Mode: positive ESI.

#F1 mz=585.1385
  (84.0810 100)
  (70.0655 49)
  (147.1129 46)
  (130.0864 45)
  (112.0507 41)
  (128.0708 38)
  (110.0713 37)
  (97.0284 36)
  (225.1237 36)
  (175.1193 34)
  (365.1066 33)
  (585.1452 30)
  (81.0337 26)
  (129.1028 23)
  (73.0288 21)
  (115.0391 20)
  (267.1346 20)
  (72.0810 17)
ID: Small ions: 147.1129 C6H15N2O2+, 129.1028 C6H13N2O+, 115.0391 C5H7O3+, 84.0810 C5H10N+, 73.0288 C3H5O2+, 72.0810 C4H10N+, 70.0655 C4H8N+. Commonly read as 84.0810 (lysine or pipecolate immonium), 70.0655 (proline immonium), though other structures fit. No formula scored well. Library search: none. It comes off at 18 s.

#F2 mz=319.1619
  (110.0713 100) C5H8N3+
  (319.1624 97) precursor
  (70.0655 61) C4H8N+
  (72.0811 35) C4H10N+
  (116.0706 34) C5H10NO2+
  (156.0769 31) C6H10N3O2+
  (84.0809 28) C5H10N+
  (301.1530 27)
  (204.0980 25) C7H14N3O4+
  (173.0921 23) C7H13N2O3+
  (74.0603 22) C3H8NO+
  (102.0550 22) C4H8NO2+
  (84.0445 20) C4H6NO+
  (159.1129 20) C7H15N2O2+
  (158.0924 20) C6H12N3O2+
  (175.1191 18) C6H15N4O2+
  (133.0608 17) C4H9N2O3+
  (159.0766 17) C6H11N2O3+
ID: Best ion formula, uncertain: C12H23N4O6+. A better scan would help confirm this. (p = 0.75). It comes off at 20 s.

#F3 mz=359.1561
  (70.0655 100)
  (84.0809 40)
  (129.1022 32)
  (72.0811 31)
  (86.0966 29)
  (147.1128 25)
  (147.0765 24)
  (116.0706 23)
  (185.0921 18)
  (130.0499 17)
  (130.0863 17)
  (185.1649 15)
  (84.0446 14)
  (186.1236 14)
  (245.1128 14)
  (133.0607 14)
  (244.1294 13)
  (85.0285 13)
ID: Small ions: 147.1128 C6H15N2O2+, 147.0765 C5H11N2O3+, 130.0499 C5H8NO3+, 116.0706 C5H10NO2+, 86.0966 C5H12N+, 85.0285 C4H5O2+, 84.0809 C5H10N+, 84.0446 C4H6NO+, 72.0811 C4H10N+, 70.0655 C4H8N+. Commonly read as 86.0966 (leucine or isoleucine immonium), 84.0809 (lysine or pipecolate immonium), 70.0655 (proline immonium), though other structures fit. Formula candidates: C14H23N4O7+, score 0.09. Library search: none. It comes off at 21 s.

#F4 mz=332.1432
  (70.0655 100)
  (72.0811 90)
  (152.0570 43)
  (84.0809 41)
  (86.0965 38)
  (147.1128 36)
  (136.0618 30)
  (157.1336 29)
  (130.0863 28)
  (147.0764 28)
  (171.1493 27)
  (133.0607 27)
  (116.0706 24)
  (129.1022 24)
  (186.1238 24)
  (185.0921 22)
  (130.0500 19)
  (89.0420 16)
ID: Small ions: 147.1128 C6H15N2O2+, 147.0764 C5H11N2O3+, 130.0500 C5H8NO3+, 116.0706 C5H10NO2+, 86.0965 C5H12N+, 84.0809 C5H10N+, 72.0811 C4H10N+, 70.0655 C4H8N+. Commonly read as 86.0965 (leucine or isoleucine immonium), 84.0809 (lysine or pipecolate immonium), 70.0655 (proline immonium), though other structures fit. No formula scored well. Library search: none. It comes off at 21 s.

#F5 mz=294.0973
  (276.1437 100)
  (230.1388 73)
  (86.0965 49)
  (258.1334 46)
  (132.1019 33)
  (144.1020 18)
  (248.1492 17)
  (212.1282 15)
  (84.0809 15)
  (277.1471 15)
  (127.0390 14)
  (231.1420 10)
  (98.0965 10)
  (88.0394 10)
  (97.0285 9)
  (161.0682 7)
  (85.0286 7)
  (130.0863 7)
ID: Small ions: 98.0965 C6H12N+, 88.0394 C3H6NO2+, 86.0965 C5H12N+, 85.0286 C4H5O2+, 84.0809 C5H10N+. Commonly read as 86.0965 (leucine or isoleucine immonium), 84.0809 (lysine or pipecolate immonium), though other structures fit. No formula scored well. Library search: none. It comes off at 22 s.

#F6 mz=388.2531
  (84.0809 100)
  (129.1022 87)
  (86.0966 85)
  (147.1128 77)
  (70.0655 77)
  (130.0863 68)
  (371.2287 58) C16H35O9+ (loss of NH3)
  (196.1445 37)
  (197.1286 33)
  (215.1394 29)
  (388.2578 25) precursor
  (187.1079 25)
  (370.2446 22) C16H36NO8+ (loss of H2O)
  (84.0445 21)
  (129.0659 21)
  (116.0707 17)
  (110.0713 17)
  (217.1185 15)
ID: The ion is C16H38NO9+. A better scan would help confirm this. (p = 0.91). It comes off at 22 s.

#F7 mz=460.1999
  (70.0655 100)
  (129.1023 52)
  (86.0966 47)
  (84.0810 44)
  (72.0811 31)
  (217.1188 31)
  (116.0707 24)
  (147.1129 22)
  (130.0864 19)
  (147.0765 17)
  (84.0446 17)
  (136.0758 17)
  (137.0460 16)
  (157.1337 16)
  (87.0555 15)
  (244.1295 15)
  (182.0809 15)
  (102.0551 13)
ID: Small ions: 147.1129 C6H15N2O2+, 147.0765 C5H11N2O3+, 116.0707 C5H10NO2+, 102.0551 C4H8NO2+, 87.0555 C3H7N2O+, 86.0966 C5H12N+, 84.0810 C5H10N+, 84.0446 C4H6NO+, 72.0811 C4H10N+, 70.0655 C4H8N+. Commonly read as 86.0966 (leucine or isoleucine immonium), 84.0810 (lysine or pipecolate immonium), 84.0446 (glutamate or glutamine fragment), though other structures fit. No formula scored well. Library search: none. It comes off at 22 s.

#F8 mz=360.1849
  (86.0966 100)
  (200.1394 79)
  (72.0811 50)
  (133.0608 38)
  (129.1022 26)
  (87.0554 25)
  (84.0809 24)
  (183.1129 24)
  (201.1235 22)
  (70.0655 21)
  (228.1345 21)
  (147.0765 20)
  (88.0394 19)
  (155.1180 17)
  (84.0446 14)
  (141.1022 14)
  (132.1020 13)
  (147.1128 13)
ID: Best ion formula, uncertain: C13H30NO10+. A better scan would help confirm this. It comes off at 25 s.

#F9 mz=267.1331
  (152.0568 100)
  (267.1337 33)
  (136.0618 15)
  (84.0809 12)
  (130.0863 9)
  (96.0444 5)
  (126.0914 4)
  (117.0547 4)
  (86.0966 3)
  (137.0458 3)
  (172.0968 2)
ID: Best ion formula, uncertain: C13H19N2O4+. A better scan would help confirm this. It comes off at 25 s.

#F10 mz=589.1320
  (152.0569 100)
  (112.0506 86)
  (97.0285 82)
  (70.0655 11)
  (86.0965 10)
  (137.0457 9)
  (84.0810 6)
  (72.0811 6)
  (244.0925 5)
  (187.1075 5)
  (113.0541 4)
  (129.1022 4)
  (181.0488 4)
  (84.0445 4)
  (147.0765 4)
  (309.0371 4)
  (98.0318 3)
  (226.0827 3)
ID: Small ions: 86.0965 C5H12N+, 84.0810 C5H10N+, 72.0811 C4H10N+, 70.0655 C4H8N+. No formula scored well. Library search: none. It comes off at 28 s.

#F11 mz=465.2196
  (136.0618 100)
  (72.0811 75) C4H10N+
  (210.1124 71) C11H16NO3+
  (213.1233 55) C10H17N2O3+
  (164.1071 53) C10H14NO+
  (70.0655 52) C4H8N+
  (86.0966 51) C5H12N+
  (84.0809 34) C5H10N+
  (84.0445 27) C4H6NO+
  (110.0713 27) C5H8N3+
  (382.1609 24) C17H24N3O7+ (loss of CH9NO3)
  (97.0285 24) C5H5O2+
  (116.0706 21) C5H10NO2+
  (104.0529 20)
  (88.0394 18) C3H6NO2+
  (136.0755 16) C8H10NO+
  (221.1306 16)
  (120.0808 16)
ID: Best ion formula, uncertain: C18H33N4O10+. This ion alone may not settle the call. (p = 0.79). It comes off at 30 s.

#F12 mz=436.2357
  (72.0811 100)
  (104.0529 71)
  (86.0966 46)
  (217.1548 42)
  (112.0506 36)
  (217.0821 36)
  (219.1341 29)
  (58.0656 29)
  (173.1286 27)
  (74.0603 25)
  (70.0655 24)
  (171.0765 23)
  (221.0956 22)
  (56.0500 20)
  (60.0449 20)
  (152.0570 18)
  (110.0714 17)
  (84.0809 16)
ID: Small ions: 171.0765 C7H11N2O3+, 86.0966 C5H12N+, 84.0809 C5H10N+, 74.0603 C3H8NO+, 72.0811 C4H10N+, 70.0655 C4H8N+, 60.0449 C2H6NO+, 58.0656 C3H8N+, 56.0500 C3H6N+. Commonly read as 86.0966 (leucine or isoleucine immonium), 84.0809 (lysine or pipecolate immonium), 70.0655 (proline immonium), though other structures fit. No formula scored well. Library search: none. It comes off at 31 s.

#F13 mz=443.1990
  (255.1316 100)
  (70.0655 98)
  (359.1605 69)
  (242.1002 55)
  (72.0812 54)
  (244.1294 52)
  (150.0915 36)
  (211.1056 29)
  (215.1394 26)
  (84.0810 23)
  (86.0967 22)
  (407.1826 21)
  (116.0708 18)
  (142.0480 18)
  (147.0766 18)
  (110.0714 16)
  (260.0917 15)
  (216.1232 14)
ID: Small ions: 147.0766 C5H11N2O3+, 116.0708 C5H10NO2+, 86.0967 C5H12N+, 84.0810 C5H10N+, 72.0812 C4H10N+, 70.0655 C4H8N+. Commonly read as 86.0967 (leucine or isoleucine immonium), 84.0810 (lysine or pipecolate immonium), 70.0655 (proline immonium), though other structures fit. No formula scored well. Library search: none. It comes off at 41 s.

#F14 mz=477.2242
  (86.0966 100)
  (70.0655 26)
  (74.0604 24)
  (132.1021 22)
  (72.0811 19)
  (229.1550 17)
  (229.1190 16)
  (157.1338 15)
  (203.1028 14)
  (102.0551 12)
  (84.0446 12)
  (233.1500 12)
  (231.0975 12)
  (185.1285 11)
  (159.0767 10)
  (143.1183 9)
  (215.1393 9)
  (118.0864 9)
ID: Small ions: 143.1183 C7H15N2O+, 118.0864 C5H12NO2+, 102.0551 C4H8NO2+, 86.0966 C5H12N+, 84.0446 C4H6NO+, 74.0604 C3H8NO+, 72.0811 C4H10N+, 70.0655 C4H8N+. Commonly read as 86.0966 (leucine or isoleucine immonium), 70.0655 (proline immonium), though other structures fit. No formula scored well. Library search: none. It comes off at 41 s.

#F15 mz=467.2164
  (70.0655 100) C4H8N+
  (86.0966 84) C5H12N+
  (136.0759 79) C8H10NO+
  (120.0810 61)
  (281.1498 61) C14H21N2O4+
  (185.0923 26) C8H13N2O3+
  (110.0713 24) C5H8N3+
  (84.0811 22) C5H10N+
  (157.0975 21) C7H13N2O2+
  (223.1084 20) C11H15N2O3+
  (122.0601 20) C7H8NO+
  (116.0707 19) C5H10NO2+
  (167.0820 18) C8H11N2O2+
  (235.1438 15) C13H19N2O2+
  (132.1018 15) C6H14NO2+
  (72.0810 14) C4H10N+
  (231.1700 14) C11H23N2O3+
  (251.1508 14)
ID: Best ion formula, uncertain: C21H31N4O8+. (p = 0.52). It comes off at 44 s.

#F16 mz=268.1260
  (268.1268 100) precursor
  (155.0429 78) C4H8N2NaO3+
  (110.0714 40) C5H8N3+
  (120.0808 36)
  (86.0966 25) C5H12N+
  (70.0655 23) C4H8N+
  (84.0810 21) C5H10N+
  (72.0812 11) C4H10N+
  (73.0287 9) C3H5O2+
  (96.0443 9) C5H6NO+
  (134.0968 8) C9H12N+
  (221.1291 8)
  (108.0449 7) C6H6NO+
  (156.0766 7) C6H10N3O2+
  (89.0600 7) C4H9O2+
  (136.0757 7) C8H10NO+
  (116.0706 6) C5H10NO2+
  (252.1344 6)
ID: Likely formula C10H19N3O4 ([M+Na]+, ion C10H19N3NaO4+). Likely class: Carboxylic acids and derivatives. This ion alone may not settle the call. (p = 0.84). It comes off at 48 s.

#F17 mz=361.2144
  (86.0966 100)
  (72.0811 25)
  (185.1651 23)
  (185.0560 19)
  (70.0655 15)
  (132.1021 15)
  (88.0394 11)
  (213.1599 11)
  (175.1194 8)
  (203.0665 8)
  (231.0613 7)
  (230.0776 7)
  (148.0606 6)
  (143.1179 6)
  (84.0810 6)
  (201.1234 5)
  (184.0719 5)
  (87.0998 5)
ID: Small ions: 88.0394 C3H6NO2+, 86.0966 C5H12N+, 84.0810 C5H10N+, 72.0811 C4H10N+, 70.0655 C4H8N+. Commonly read as 70.0655 (proline immonium), though other structures fit. No formula scored well. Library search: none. It comes off at 49 s.

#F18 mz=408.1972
  (120.0809 100)
  (70.0655 75) C4H8N+
  (86.0966 71) C5H12N+
  (324.1554 52) C15H22N3O5+ (loss of CH8O4)
  (231.1132 51) C13H15N2O2+
  (134.0449 49) C4H8NO4+
  (230.1291 42) C13H16N3O+
  (245.1137 38) C10H17N2O5+
  (136.0758 37) C8H10NO+
  (84.0810 34) C5H10N+
  (325.1375 32)
  (96.0445 31) C5H6NO+
  (84.0446 29) C4H6NO+
  (132.1020 28) C6H14NO2+
  (193.0607 26) C9H9N2O3+
  (126.0550 25) C6H8NO2+
  (354.1718 24)
  (130.0864 24) C6H12NO2+
ID: Best ion formula, uncertain: C16H30N3O9+. A better scan would help confirm this. (p = 0.68). It comes off at 49 s.

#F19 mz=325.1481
  (212.0644 100) C6H11N3NaO4+
  (325.1480 98) precursor
  (70.0655 63) C4H8N+
  (213.1236 62) C10H17N2O3+
  (86.0966 26) C5H12N+
  (211.1443 22) C11H19N2O2+
  (116.0708 18) C5H10NO2+
  (183.1492 17) C10H19N2O+
  (84.0810 17) C5H10N+
  (72.0811 11) C4H10N+
  (110.0714 9) C5H8N3+
  (84.0446 6) C4H6NO+
  (213.0683 6)
  (112.0370 6) C3H7NNaO2+
  (120.0807 6)
  (253.1521 6)
  (130.0867 5) C6H12NO2+
  (164.0688 5) C7H11NNaO2+
ID: Best ion formula, uncertain: C12H22N4NaO5+. (p = 0.50). It comes off at 49 s.

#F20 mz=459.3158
  (229.1550 100) C11H21N2O3+
  (70.0655 98) C4H8N+
  (215.1395 33) C10H19N2O3+
  (116.0707 26) C5H10NO2+
  (86.0966 23) C5H12N+
  (230.1582 16)
  (72.0811 12) C4H10N+
  (71.0689 5)
  (129.1023 4) C6H13N2O+
  (217.1185 4) C9H17N2O4+
  (245.1134 4)
  (84.0811 4)
  (216.1427 4)
  (84.0446 4)
  (187.1078 3)
  (147.0764 3)
  (102.0550 2)
  (217.0821 2)
ID: Best ion formula, uncertain: C22H43N4O6+. This spectrum alone may not be enough to confirm it. (p = 0.64). It comes off at 50 s.

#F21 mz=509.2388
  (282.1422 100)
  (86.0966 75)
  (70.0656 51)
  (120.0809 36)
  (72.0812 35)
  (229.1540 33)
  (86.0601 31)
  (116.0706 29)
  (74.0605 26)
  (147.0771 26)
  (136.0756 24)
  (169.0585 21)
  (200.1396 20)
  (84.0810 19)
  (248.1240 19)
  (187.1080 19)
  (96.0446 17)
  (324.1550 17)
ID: Small ions: 116.0706 C5H10NO2+, 86.0966 C5H12N+, 86.0601 C4H8NO+, 84.0810 C5H10N+, 74.0605 C3H8NO+, 72.0812 C4H10N+, 70.0656 C4H8N+. Commonly read as 86.0966 (leucine or isoleucine immonium), 84.0810 (lysine or pipecolate immonium), 70.0656 (proline immonium), though other structures fit. No formula scored well. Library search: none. It comes off at 52 s.

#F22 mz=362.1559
  (86.0966 100) C5H12N+
  (185.0559 44) C7H9N2O4+
  (132.1021 31) C6H14NO2+
  (203.0663 21) C7H11N2O5+
  (231.0615 20) C8H11N2O6+
  (88.0394 18) C3H6NO2+
  (72.0811 13) C4H10N+
  (70.0656 10) C4H8N+
  (87.0998 9)
  (74.0604 6) C3H8NO+
  (159.0771 6) C6H11N2O3+
  (186.1686 6)
  (143.1180 6) C7H15N2O+
  (84.0810 5) C5H10N+
  (201.1237 5) C9H17N2O3+
  (70.0291 5) C3H4NO+
  (247.1292 4) C10H19N2O5+
  (215.1399 4) C10H19N2O3+
ID: Likely formula C14H23N3O8 ([M+H]+, ion C14H24N3O8+). Likely class: Polypeptides. (p = 0.99). It comes off at 53 s.
Candidates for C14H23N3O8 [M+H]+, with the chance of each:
- Asp-Asp-Leu, CC(C)CC(NC(=O)C(CC(=O)O)NC(=O)C(N)CC(=O)O)C(=O)O: 0.06
- Asp-Asp-Ile, CCC(C)C(NC(=O)C(CC(=O)O)NC(=O)C(N)CC(=O)O)C(=O)O: 0.05
- other: 0.89

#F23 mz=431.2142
  (70.0655 100) C4H8N+
  (215.1394 97) C10H19N2O3+
  (86.0966 41) C5H12N+
  (230.1138 19) C9H16N3O4+
  (72.0811 19) C4H10N+
  (200.1398 19) C9H18N3O2+
  (280.1175 18) C14H18NO5+
  (187.1077 11) C8H15N2O3+
  (216.1431 11)
  (87.0555 10) C3H7N2O+
  (110.0713 9) C5H8N3+
  (116.0707 9) C5H10NO2+
  (201.1239 9) C9H17N2O3+
  (229.1545 9) C11H21N2O3+
  (301.1129 9) C11H17N4O6+
  (84.0446 9) C4H6NO+
  (144.0658 9) C6H10NO3+
  (112.0508 8) C4H6N3O+
ID: Best ion formula, uncertain: C18H31N4O8+. This ion alone may not settle the call. (p = 0.57). It comes off at 53 s.

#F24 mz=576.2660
  (86.0966 100) C5H12N+
  (72.0812 39) C4H10N+
  (102.0552 29) C4H8NO2+
  (70.0655 28) C4H8N+
  (84.0811 18) C5H10N+
  (187.1073 18) C8H15N2O3+
  (216.0981 17) C8H14N3O4+
  (84.0446 16) C4H6NO+
  (201.1242 16) C9H17N2O3+
  (116.0711 16) C5H10NO2+
  (244.0932 15) C9H14N3O5+
  (129.1025 14) C6H13N2O+
  (173.1287 13) C8H17N2O2+
  (159.1129 13) C7H15N2O2+
  (101.0711 11) C4H9N2O+
  (74.0603 11) C3H8NO+
  (132.1021 11) C6H14NO2+
  (87.0555 11) C3H7N2O+
ID: Best ion formula, uncertain: C27H38N5O9+. (p = 0.60). It comes off at 58 s.

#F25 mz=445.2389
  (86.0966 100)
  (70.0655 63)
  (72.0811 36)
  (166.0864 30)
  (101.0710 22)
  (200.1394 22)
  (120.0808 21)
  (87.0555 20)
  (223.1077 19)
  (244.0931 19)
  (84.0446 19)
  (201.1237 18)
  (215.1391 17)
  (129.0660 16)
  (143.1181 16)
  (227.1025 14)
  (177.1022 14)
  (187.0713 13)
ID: Small ions: 129.0660 C5H9N2O2+, 101.0710 C4H9N2O+, 87.0555 C3H7N2O+, 86.0966 C5H12N+, 84.0446 C4H6NO+, 72.0811 C4H10N+, 70.0655 C4H8N+. Commonly read as 86.0966 (leucine or isoleucine immonium), 84.0446 (glutamate or glutamine fragment), 70.0655 (proline immonium), though other structures fit. No formula scored well. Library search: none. It comes off at 60 s.

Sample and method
Organism: Mus musculus
MS platform: Q Exactive
Preparation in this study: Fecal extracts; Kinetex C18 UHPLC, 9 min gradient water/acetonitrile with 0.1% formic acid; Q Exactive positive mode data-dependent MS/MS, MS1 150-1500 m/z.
Method: C18 UHPLC, Q Exactive, positive mode
Strain: C57BL/6N
Material: feces
Data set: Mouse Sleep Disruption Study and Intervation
Tags: Sleep Disruption
Accession: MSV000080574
